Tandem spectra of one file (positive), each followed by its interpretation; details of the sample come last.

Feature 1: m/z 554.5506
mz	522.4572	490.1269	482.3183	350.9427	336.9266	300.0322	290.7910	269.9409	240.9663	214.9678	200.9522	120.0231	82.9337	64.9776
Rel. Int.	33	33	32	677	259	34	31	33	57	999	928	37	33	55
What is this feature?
Likely inorganic or metal-containing ion. Retention time: 8.8 min.

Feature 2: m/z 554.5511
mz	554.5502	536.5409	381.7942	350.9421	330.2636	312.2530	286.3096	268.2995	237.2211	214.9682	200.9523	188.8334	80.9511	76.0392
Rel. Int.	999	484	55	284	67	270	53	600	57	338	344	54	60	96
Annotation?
Tentative composition C35H72NO3+. Retention time: 8.6 min.

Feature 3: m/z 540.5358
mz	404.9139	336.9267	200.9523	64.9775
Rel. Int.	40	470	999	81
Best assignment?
Likely inorganic or metal-containing ion. Retention time: 8.9 min.

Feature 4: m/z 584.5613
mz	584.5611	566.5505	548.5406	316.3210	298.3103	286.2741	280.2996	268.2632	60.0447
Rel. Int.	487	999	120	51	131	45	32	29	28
ion	C36H74NO4+ (precursor)	C36H72NO3+ (H2O lost)	C36H70NO2+ (2 H2O lost)	C19H42NO2+	C19H40NO+	C17H36NO2+	-	-	-
Which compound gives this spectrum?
A weak lead: Cer 36:0;O3, C36H73NO4, [M+H]+. Retention time: 8.7 min.

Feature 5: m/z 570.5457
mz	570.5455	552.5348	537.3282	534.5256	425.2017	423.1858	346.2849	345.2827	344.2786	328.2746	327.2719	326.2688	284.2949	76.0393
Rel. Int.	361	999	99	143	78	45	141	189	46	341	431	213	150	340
ion	C35H72NO4+ (precursor)	C35H70NO3+ (H2O lost)	-	-	-	-	-	-	C19H38NO4+	-	-	-	C18H38NO+	C2H6NO2+
Annotation?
Probably Cer 35:0;O3, C35H71NO4, as [M+H]+. Retention time: 8.6 min.

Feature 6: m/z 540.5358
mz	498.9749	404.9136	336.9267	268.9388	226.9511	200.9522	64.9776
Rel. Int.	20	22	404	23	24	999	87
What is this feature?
Likely inorganic or metal-containing ion. Retention time: 8.8 min.

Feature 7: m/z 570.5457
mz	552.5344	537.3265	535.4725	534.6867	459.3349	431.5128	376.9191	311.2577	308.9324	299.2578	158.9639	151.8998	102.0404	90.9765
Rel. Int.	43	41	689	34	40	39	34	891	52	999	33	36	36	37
ion	C35H70NO3+ (H2O lost)	-	-	-	-	-	-	C19H35O3+	-	C18H35O3+	-	-	-	-
What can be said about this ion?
Composition C35H72NO4+; not identified further. A better scan would help confirm this. Retention time: 8.8 min.

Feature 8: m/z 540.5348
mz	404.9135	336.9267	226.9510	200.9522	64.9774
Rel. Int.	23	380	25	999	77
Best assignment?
Likely inorganic or metal-containing ion. Retention time: 8.8 min.

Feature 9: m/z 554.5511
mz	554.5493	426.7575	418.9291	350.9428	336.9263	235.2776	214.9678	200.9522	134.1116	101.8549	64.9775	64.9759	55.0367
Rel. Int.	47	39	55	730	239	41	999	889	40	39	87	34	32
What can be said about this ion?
Likely inorganic or metal-containing ion. Retention time: 8.9 min.

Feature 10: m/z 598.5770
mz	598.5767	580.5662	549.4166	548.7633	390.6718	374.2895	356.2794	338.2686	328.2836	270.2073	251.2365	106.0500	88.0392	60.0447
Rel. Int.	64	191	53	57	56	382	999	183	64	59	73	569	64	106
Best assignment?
Losses from the precursor: H2O to 580.5662. Small ions: 106.0500 C3H8NO3+, 88.0392 C3H6NO2+, 60.0447 C2H6NO+. Retention time: 8.6 min.

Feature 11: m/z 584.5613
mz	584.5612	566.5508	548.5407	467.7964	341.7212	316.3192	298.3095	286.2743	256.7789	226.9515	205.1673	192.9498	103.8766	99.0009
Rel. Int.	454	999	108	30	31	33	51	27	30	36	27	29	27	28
ion	C36H74NO4+ (precursor)	C36H72NO3+ (H2O lost)	C36H70NO2+ (2 H2O lost)	-	-	-	C19H40NO+	-	-	-	-	-	-	-
What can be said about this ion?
A weak lead: Cer 36:0;O3, C36H73NO4, [M+H]+. Retention time: 8.8 min.

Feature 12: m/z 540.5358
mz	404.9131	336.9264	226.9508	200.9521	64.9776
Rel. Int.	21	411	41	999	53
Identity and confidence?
Likely inorganic or metal-containing ion. Retention time: 8.8 min.

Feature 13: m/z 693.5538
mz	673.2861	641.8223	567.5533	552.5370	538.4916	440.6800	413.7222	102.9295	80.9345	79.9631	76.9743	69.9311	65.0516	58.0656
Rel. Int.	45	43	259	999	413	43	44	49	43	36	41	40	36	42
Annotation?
Tentative composition C37H78N2O7P+. A better scan would help confirm this. Retention time: 8.7 min.

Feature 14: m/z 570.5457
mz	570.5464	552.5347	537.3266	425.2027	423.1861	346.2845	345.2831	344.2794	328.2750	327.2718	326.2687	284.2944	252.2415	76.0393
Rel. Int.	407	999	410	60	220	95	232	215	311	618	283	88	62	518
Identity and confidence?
Probably Cer 35:0;O3, C35H71NO4, as [M+H]+. Retention time: 8.7 min.

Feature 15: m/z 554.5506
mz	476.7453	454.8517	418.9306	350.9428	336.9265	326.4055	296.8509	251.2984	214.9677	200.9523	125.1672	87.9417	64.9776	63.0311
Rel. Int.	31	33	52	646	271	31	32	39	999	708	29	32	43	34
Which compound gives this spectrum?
Likely inorganic or metal-containing ion. Retention time: 8.9 min.

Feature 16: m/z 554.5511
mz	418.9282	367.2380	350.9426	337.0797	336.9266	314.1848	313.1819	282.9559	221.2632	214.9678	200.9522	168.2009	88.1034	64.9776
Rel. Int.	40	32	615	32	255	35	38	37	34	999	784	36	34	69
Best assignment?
Likely inorganic or metal-containing ion. Retention time: 8.9 min.

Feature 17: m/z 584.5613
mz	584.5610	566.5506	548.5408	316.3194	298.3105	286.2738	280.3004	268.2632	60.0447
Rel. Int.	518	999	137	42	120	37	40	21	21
ion	C36H74NO4+ (precursor)	C36H72NO3+ (H2O lost)	C36H70NO2+ (2 H2O lost)	-	C19H40NO+	-	-	-	-
Identity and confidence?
A weak lead: Cer 36:0;O3, C36H73NO4, [M+H]+. Retention time: 8.8 min.

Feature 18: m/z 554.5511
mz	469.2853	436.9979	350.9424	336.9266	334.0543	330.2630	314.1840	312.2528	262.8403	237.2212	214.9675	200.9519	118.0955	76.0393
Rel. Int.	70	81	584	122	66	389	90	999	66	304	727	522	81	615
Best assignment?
Composition C35H72NO3+; not identified further. A better scan would help confirm this. Much of the strong signal is not assigned to this ion. Retention time: 8.5 min.

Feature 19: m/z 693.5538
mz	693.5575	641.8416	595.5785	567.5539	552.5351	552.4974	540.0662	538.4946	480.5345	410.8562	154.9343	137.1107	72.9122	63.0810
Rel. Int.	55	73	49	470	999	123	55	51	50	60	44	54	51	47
ion	C37H78N2O7P+ (precursor)	-	-	-	C35H70NO3+	C34H66NO4+	-	-	-	-	-	-	-	-
Annotation?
Probably PE-Cer 35:0;O3, C37H77N2O7P, as [M+H]+. Retention time: 8.7 min.

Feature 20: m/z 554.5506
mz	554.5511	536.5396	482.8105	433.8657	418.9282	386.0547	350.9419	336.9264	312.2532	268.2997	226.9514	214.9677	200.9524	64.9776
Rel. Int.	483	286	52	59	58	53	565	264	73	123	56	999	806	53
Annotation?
Likely inorganic or metal-containing ion. Retention time: 8.7 min.

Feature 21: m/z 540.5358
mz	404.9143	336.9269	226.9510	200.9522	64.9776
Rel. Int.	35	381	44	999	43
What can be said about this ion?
Likely inorganic or metal-containing ion. Retention time: 8.9 min.

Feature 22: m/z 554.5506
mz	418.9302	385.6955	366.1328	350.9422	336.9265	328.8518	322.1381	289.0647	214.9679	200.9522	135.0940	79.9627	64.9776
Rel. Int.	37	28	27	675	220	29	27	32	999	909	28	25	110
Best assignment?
Likely inorganic or metal-containing ion. Retention time: 8.9 min.

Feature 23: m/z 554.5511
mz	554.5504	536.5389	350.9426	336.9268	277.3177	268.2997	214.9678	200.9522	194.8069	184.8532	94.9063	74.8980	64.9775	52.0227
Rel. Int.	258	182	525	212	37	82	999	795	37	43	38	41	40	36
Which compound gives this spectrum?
Likely inorganic or metal-containing ion. Retention time: 8.8 min.

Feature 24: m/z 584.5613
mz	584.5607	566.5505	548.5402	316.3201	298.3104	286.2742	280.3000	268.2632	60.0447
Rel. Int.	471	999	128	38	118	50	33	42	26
ion	C36H74NO4+ (precursor)	C36H72NO3+ (H2O lost)	C36H70NO2+ (2 H2O lost)	-	C19H40NO+	C17H36NO2+	-	C17H34NO+	-
What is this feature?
A weak lead: Cer 36:0;O3, C36H73NO4, [M+H]+. Retention time: 8.6 min.

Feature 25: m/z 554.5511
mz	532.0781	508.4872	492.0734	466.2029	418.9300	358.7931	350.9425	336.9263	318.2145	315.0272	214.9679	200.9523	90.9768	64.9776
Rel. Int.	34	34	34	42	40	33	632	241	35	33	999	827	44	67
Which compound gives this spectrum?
Likely inorganic or metal-containing ion. Retention time: 8.9 min.

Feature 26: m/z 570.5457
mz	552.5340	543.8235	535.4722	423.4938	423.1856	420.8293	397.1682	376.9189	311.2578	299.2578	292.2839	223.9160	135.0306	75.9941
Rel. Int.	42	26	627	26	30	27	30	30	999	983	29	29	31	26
ion	C35H70NO3+ (H2O lost)	-	-	-	-	-	-	-	C19H35O3+	C18H35O3+	-	-	-	-
Identity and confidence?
Ion C35H72NO4+, likely [M+NH4]+ of C35H68O4; structure open. Retention time: 8.9 min.

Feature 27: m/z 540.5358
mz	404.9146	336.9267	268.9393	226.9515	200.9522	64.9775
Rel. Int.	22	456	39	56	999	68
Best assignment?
Likely inorganic or metal-containing ion. Retention time: 8.9 min.

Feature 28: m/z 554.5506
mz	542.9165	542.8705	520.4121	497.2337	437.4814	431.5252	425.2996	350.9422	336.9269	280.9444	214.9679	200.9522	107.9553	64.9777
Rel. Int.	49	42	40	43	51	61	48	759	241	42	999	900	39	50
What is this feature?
Likely inorganic or metal-containing ion. Retention time: 8.8 min.

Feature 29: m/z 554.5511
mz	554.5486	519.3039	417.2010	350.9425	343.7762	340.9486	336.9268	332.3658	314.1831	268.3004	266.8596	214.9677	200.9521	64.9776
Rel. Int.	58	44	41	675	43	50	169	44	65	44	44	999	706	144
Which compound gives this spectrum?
Likely inorganic or metal-containing ion. Retention time: 8.8 min.

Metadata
Organism listed for the study: Bacteroidetes
Mass spectrometer: Q Exactive
Preparation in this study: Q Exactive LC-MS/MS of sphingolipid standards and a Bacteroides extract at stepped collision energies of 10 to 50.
Genotype: wild type
Method: MS/MS collision energy 20
Title: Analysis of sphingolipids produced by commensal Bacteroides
